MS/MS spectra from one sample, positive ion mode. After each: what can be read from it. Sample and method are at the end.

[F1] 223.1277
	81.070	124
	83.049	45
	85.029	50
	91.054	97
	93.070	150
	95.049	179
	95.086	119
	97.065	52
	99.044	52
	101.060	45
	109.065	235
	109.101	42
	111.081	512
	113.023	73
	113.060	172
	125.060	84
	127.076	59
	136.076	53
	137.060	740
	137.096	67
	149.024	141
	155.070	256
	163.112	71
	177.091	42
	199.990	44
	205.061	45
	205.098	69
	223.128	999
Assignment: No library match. No confident formula. Fragments with one fitting formula: 109.101 C8H13+, 101.060 C5H9O2+, 95.086 C7H11+, 93.070 C7H9+, 91.054 C7H7+, 81.070 C6H9+. Observed at 57 s.

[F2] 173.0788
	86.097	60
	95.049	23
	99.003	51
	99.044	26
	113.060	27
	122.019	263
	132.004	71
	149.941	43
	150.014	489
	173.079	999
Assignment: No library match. No confident formula. Fragments with one fitting formula: 99.044 C5H7O2+. Observed at 59 s.

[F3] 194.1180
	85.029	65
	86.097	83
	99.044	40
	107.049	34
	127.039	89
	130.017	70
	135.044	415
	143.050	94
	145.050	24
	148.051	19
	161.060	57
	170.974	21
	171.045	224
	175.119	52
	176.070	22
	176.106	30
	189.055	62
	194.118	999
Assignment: C11H16NO2+; most likely C11H15NO2 as [M+H]+. No structure assigned. Observed at 59 s.

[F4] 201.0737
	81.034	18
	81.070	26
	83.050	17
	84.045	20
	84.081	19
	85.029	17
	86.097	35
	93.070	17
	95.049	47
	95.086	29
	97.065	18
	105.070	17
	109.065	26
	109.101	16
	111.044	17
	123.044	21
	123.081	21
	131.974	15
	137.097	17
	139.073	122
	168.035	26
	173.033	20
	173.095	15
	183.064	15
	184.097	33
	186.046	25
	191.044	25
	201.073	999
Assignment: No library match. No confident formula. Mass differences fit H2O to 183.064. Fragments with one fitting formula: 84.045 C4H6NO+. Possible markers: 84.045 (glutamate or glutamine fragment). Observed at 60 s.

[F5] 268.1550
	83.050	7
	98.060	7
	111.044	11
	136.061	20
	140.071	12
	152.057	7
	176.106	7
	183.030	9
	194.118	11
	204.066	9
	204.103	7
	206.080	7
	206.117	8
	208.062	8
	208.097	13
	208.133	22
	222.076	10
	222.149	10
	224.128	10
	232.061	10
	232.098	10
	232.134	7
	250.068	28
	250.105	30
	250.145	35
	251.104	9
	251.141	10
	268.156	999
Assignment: C14H22NO4+; most likely C14H21NO4 as [M+H]+. No structure assigned. Observed at 62 s.

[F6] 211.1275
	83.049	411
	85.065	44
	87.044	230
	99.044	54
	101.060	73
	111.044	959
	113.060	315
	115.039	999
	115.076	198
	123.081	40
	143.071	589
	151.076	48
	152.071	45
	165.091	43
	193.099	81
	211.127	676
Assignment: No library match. No confident formula. Observed at 64 s.

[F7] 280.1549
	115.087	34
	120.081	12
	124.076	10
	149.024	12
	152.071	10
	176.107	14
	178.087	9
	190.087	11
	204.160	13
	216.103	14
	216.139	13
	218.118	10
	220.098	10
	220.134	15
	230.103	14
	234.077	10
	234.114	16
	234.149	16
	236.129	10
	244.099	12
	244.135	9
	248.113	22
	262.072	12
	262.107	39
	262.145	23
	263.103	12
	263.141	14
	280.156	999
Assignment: Best ion formula, uncertain: C15H22NO4+. This scan alone may not settle the call. Observed at 69 s.
Fragment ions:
120.081 C8H10N+
124.076 C7H10NO+
149.024 C8H5O3+
152.071 C8H10NO2+
176.107 C11H14NO+
178.087 C10H12NO2+
190.087 C11H12NO2+
216.103 C13H14NO2+
216.139 C14H18NO+
218.118 C13H16NO2+
220.098 C12H14NO3+
220.134 C13H18NO2+
234.114 C13H16NO3+
234.149 C14H20NO2+
236.129 C13H18NO3+
262.145 C15H20NO3+
280.156 C15H22NO4+ precursor

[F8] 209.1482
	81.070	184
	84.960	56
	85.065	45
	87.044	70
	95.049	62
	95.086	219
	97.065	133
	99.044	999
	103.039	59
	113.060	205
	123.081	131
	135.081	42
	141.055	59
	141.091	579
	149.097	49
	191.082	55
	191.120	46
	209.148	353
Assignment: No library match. No confident formula. Observed at 69 s.

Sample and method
Source given for the study: environmental samples
Instrument: Q Exactive
Material: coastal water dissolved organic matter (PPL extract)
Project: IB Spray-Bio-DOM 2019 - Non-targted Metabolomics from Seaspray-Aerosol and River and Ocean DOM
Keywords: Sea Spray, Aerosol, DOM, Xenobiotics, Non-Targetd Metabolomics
